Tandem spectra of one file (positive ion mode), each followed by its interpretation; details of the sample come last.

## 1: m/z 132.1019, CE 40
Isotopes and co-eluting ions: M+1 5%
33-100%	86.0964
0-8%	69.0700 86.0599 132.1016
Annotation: [M+H]+ of C6H13NO2; a weak lead is Isoleucine, CCC(C)C(N)C(=O)O or something close to it. Likely class: Carboxylic acids and derivatives. Elutes at 55 s.
Assigned peaks: m/z 132.1016 C6H14NO2+ (precursor) | m/z 86.0964 C5H12N+ (CH2O2 lost) | m/z 69.0700 C5H9+ (CH5NO2 lost)
Chance of each structure for C6H13NO2 [M+H]+: Isoleucine, CCC(C)C(N)C(=O)O 53% | Leucine, CC(C)CC(N)C(=O)O 9% | Norleucine, CCCCC(N)C(=O)O 3% | none of these 35%

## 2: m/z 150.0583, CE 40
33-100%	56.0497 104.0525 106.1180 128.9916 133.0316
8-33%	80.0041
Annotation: Tentatively Methionine, CSCCC(N)C(=O)O (C5H11NO2S, [M+H]+). Elutes at 55 s.
Assigned peaks: m/z 133.0316 C5H9O2S+ (NH3 lost) | m/z 104.0525 C4H10NS+ (CH2O2 lost) | m/z 56.0497 C3H6N+ (C2H6O2S lost)
Chance of each structure for C5H11NO2S [M+H]+: Methionine, CSCCC(N)C(=O)O 53% | none of these 47%

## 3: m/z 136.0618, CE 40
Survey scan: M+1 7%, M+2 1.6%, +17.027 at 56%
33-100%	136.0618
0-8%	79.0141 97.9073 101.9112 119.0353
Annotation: Ion formula C5H6N5+; adduct and structure open. Elutes at 57 s.

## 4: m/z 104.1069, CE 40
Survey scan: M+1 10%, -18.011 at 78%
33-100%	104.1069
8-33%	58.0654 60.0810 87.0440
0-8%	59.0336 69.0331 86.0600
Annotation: Tentatively Choline, C[N+](C)(C)CCO (C5H14NO, [M]+). Likely class: Organonitrogen compounds. Elutes at 59 s.
Assigned peaks: m/z 104.1069 C5H14NO+ (precursor) | m/z 60.0810 C3H10N+ (C2H4O lost) | m/z 58.0654 C3H8N+ (C2H6O lost)
Chance of each structure for C5H14NO [M]+: Choline, C[N+](C)(C)CCO 59% | none of these 41%

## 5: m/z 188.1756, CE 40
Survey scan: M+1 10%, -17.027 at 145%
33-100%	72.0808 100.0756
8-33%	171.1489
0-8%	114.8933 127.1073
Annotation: Likely N1-Acetylspermidine, CC(=O)NCCCNCCCCN or a close isomer (C9H21N3O, [M+H]+). Likely class: Carboximidic acids and derivatives. Elutes at 61 s.
Assigned peaks: m/z 171.1489 C9H19N2O+ (NH3 lost) | m/z 100.0756 C5H10NO+ (C4H12N2 lost) | m/z 72.0808 C4H10N+ (C5H12N2O lost)
Chance of each structure for C9H21N3O [M+H]+: N1-Acetylspermidine, CC(=O)NCCCNCCCCN 35% | none of these 65%

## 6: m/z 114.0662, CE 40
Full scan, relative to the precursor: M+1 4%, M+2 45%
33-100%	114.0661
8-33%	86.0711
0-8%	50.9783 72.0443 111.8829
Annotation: Ion C4H8N3O+, likely [M+H]+ of C4H7N3O; structure open. Elutes at 66 s.
Assigned peaks: m/z 114.0661 C4H8N3O+ (precursor) | m/z 86.0711 C3H8N3+ (CO lost) | m/z 72.0443 C3H6NO+ (CH2N2 lost)
Chance of each structure for C4H7N3O [M+H]+: Creatinine, Cn1cc(O)nc1N 14% | none of these 86%

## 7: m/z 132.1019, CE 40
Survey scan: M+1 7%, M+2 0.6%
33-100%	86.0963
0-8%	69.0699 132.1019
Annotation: [M+H]+ of C6H13NO2; a weak lead is Isoleucine, CCC(C)C(N)C(=O)O or something close to it. Elutes at 66 s.
Assigned peaks: m/z 132.1019 C6H14NO2+ (precursor) | m/z 86.0963 C5H12N+ (CH2O2 lost) | m/z 69.0699 C5H9+ (CH5NO2 lost)
Chance of each structure for C6H13NO2 [M+H]+: Isoleucine, CCC(C)C(N)C(=O)O 53% | Leucine, CC(C)CC(N)C(=O)O 9% | Norleucine, CCCCC(N)C(=O)O 3% | none of these 35%

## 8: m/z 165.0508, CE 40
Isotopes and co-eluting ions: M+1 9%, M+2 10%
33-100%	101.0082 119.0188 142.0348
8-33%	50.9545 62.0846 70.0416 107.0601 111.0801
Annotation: Likely magnesium adduct ion: MgC6H9N2O2+. Elutes at 67 s.

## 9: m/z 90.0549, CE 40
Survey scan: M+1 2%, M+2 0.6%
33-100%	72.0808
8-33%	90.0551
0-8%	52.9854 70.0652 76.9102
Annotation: Ion formula C3H8NO2+; adduct and structure open. Much of the strong signal is not assigned to this ion. Elutes at 68 s.

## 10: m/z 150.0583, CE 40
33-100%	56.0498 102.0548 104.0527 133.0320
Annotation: Likely Methionine, CSCCC(N)C(=O)O (C5H11NO2S, [M+H]+). Likely class: Carboxylic acids and derivatives. Elutes at 68 s.
Assigned peaks: m/z 133.0320 C5H9O2S+ (NH3 lost) | m/z 104.0527 C4H10NS+ (CH2O2 lost) | m/z 102.0548 C4H8NO2+ (CH4S lost) | m/z 56.0498 C3H6N+ (C2H6O2S lost)
Chance of each structure for C5H11NO2S [M+H]+: Methionine, CSCCC(N)C(=O)O 90% | none of these 10%

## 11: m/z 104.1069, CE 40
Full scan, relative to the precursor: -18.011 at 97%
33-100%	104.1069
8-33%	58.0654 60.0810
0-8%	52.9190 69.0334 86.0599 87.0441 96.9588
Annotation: [M]+ of C5H14NO; a weak lead is Choline, C[N+](C)(C)CCO or something close to it. Likely class: Organonitrogen compounds. Elutes at 72 s.
Assigned peaks: m/z 104.1069 C5H14NO+ (precursor) | m/z 60.0810 C3H10N+ (C2H4O lost) | m/z 58.0654 C3H8N+ (C2H6O lost)
Chance of each structure for C5H14NO [M]+: Choline, C[N+](C)(C)CCO 44% | none of these 56%

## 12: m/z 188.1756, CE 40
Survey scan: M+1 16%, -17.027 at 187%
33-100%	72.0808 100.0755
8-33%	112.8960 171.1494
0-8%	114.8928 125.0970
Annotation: [M+H]+ of C9H21N3O; a weak lead is N1-Acetylspermidine, CC(=O)NCCCNCCCCN or something close to it. Likely class: Carboximidic acids and derivatives. Elutes at 74 s.
Assigned peaks: m/z 171.1494 C9H19N2O+ (NH3 lost) | m/z 100.0755 C5H10NO+ (C4H12N2 lost) | m/z 72.0808 C4H10N+ (C5H12N2O lost)
Chance of each structure for C9H21N3O [M+H]+: N1-Acetylspermidine, CC(=O)NCCCNCCCCN 42% | none of these 58%

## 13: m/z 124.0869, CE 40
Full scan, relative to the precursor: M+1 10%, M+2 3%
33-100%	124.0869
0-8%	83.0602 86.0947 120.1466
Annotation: Ion formula C6H10N3+; adduct and structure open. Elutes at 75 s.

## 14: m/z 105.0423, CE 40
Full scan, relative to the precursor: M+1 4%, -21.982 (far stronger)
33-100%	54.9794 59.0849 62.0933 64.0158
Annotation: Ion formula probably C4H6N2Na+. Much of the strong signal is not assigned to this ion. Elutes at 77 s.

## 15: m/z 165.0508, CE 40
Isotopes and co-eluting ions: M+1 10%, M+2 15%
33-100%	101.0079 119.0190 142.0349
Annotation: Likely magnesium adduct ion: MgC6H9N2O2+. Elutes at 82 s.

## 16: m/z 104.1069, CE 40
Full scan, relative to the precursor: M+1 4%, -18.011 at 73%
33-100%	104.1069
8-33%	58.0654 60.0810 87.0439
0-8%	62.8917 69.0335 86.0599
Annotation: Tentatively Choline, C[N+](C)(C)CCO (C5H14NO, [M]+). Likely class: Organonitrogen compounds. Elutes at 86 s.
Assigned peaks: m/z 104.1069 C5H14NO+ (precursor) | m/z 60.0810 C3H10N+ (C2H4O lost) | m/z 58.0654 C3H8N+ (C2H6O lost)
Chance of each structure for C5H14NO [M]+: Choline, C[N+](C)(C)CCO 59% | none of these 41%

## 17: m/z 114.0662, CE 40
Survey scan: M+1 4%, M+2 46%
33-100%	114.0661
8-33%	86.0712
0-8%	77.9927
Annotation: Ion C4H8N3O+, likely [M+H]+ of C4H7N3O; structure open. A better scan would help confirm this. Elutes at 89 s.
Assigned peaks: m/z 114.0661 C4H8N3O+ (precursor) | m/z 86.0712 C3H8N3+ (CO lost)
Chance of each structure for C4H7N3O [M+H]+: Creatinine, Cn1cc(O)nc1N 15% | none of these 85%

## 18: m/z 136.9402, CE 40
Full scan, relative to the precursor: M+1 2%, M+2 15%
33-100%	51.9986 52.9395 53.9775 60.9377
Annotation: Reads as inorganic or metal-containing ion. Elutes at 90 s.

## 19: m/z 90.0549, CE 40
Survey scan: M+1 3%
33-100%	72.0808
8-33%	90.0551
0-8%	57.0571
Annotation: Ion formula C3H8NO2+; adduct and structure open. Much of the strong signal is not assigned to this ion. Elutes at 91 s.

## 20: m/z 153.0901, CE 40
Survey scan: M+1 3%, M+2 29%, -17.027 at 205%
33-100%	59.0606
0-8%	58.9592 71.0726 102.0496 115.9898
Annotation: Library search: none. Formula candidates: C4H14ClN4+, score 0.21. By mass alone: 59.0606 C2H7N2+. Elutes at 93 s.

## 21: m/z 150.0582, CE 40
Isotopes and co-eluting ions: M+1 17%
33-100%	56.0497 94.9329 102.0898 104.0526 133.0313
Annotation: [M+H]+ of C5H11NO2S; a weak lead is Methionine, CSCCC(N)C(=O)O or something close to it. Likely class: Carboxylic acids and derivatives. Elutes at 95 s.
Assigned peaks: m/z 133.0313 C5H9O2S+ (NH3 lost) | m/z 104.0526 C4H10NS+ (CH2O2 lost) | m/z 56.0497 C3H6N+ (C2H6O2S lost)
Chance of each structure for C5H11NO2S [M+H]+: Methionine, CSCCC(N)C(=O)O 48% | none of these 52%

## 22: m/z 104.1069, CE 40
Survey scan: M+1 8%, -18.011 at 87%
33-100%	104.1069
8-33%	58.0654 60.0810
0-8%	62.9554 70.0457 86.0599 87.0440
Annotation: [M]+ of C5H14NO; a weak lead is Choline, C[N+](C)(C)CCO or something close to it. Likely class: Organonitrogen compounds. Elutes at 99 s.
Assigned peaks: m/z 104.1069 C5H14NO+ (precursor) | m/z 60.0810 C3H10N+ (C2H4O lost) | m/z 58.0654 C3H8N+ (C2H6O lost)
Chance of each structure for C5H14NO [M]+: Choline, C[N+](C)(C)CCO 45% | none of these 55%

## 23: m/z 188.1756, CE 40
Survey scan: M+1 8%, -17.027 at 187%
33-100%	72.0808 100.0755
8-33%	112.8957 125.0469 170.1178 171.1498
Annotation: [M+H]+ of C9H21N3O; a weak lead is N8-Acetylspermidine, CC(=O)NCCCCNCCCN or something close to it. Likely class: Carboximidic acids and derivatives. Elutes at 101 s.
Assigned peaks: m/z 171.1498 C9H19N2O+ (NH3 lost) | m/z 100.0755 C5H10NO+ (C4H12N2 lost) | m/z 72.0808 C4H10N+ (C5H12N2O lost)
Chance of each structure for C9H21N3O [M+H]+: N1-Acetylspermidine, CC(=O)NCCCNCCCCN 30% | N8-Acetylspermidine, CC(=O)NCCCCNCCCN 6% | none of these 64%

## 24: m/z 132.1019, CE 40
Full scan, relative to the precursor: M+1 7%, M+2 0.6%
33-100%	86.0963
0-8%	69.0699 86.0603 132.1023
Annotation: [M+H]+ of C6H13NO2; a weak lead is Isoleucine, CCC(C)C(N)C(=O)O or something close to it. Likely class: Carboxylic acids and derivatives. Elutes at 103 s.
Assigned peaks: m/z 132.1023 C6H14NO2+ (precursor) | m/z 86.0963 C5H12N+ (CH2O2 lost) | m/z 69.0699 C5H9+ (CH5NO2 lost)
Chance of each structure for C6H13NO2 [M+H]+: Isoleucine, CCC(C)C(N)C(=O)O 53% | Leucine, CC(C)CC(N)C(=O)O 9% | Norleucine, CCCCC(N)C(=O)O 3% | none of these 35%

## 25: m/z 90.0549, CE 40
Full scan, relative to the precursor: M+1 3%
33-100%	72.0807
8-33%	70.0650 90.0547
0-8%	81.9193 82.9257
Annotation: Ion formula C3H8NO2+; adduct and structure open. Much of the strong signal is not assigned to this ion. Elutes at 104 s.

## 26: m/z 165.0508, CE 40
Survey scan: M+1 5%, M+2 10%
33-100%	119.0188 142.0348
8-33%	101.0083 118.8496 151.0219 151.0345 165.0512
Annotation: Likely magnesium adduct ion: MgC6H9N2O2+. Elutes at 109 s.

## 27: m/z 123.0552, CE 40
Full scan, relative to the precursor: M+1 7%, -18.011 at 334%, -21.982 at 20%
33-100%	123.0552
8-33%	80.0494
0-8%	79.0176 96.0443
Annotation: Tentatively Nicotinamide, NC(=O)c1cccnc1 (C6H6N2O, [M+H]+). Elutes at 111 s.
Assigned peaks: m/z 123.0552 C6H7N2O+ (precursor) | m/z 96.0443 C5H6NO+ (HCN lost) | m/z 80.0494 C5H6N+ (HNCO lost) | m/z 79.0176 C5H3O+ (CH4N2 lost)
Chance of each structure for C6H6N2O [M+H]+: Nicotinamide, NC(=O)c1cccnc1 60% | Isonicotinamide, NC(=O)c1ccncc1 23% | none of these 17%

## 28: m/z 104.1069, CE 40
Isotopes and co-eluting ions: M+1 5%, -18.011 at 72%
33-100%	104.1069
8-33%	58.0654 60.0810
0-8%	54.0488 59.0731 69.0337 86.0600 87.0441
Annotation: [M]+ of C5H14NO; a weak lead is Choline, C[N+](C)(C)CCO or something close to it. Likely class: Organonitrogen compounds. Elutes at 112 s.
Assigned peaks: m/z 104.1069 C5H14NO+ (precursor) | m/z 60.0810 C3H10N+ (C2H4O lost) | m/z 58.0654 C3H8N+ (C2H6O lost)
Chance of each structure for C5H14NO [M]+: Choline, C[N+](C)(C)CCO 45% | none of these 55%

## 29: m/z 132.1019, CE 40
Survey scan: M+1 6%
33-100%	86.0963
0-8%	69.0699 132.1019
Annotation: [M+H]+ of C6H13NO2; a weak lead is Isoleucine, CCC(C)C(N)C(=O)O or something close to it. Likely class: Carboxylic acids and derivatives. Elutes at 114 s.
Assigned peaks: m/z 132.1019 C6H14NO2+ (precursor) | m/z 86.0963 C5H12N+ (CH2O2 lost) | m/z 69.0699 C5H9+ (CH5NO2 lost)
Chance of each structure for C6H13NO2 [M+H]+: Isoleucine, CCC(C)C(N)C(=O)O 53% | Leucine, CC(C)CC(N)C(=O)O 9% | Norleucine, CCCCC(N)C(=O)O 3% | none of these 35%

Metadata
Species: Homo sapiens
Acquired on: Thermo Q Exactive Plus Orbitrap
Preparation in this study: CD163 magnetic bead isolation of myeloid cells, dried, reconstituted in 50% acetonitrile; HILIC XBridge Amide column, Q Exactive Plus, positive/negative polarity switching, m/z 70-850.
Run details: clinical group: glioblastoma; material: peripheral blood myeloid cells; chromatography: HILIC; Water''s Xbridge amide (100 x 3mm, 3.5 um); treatment: PBMC
Project: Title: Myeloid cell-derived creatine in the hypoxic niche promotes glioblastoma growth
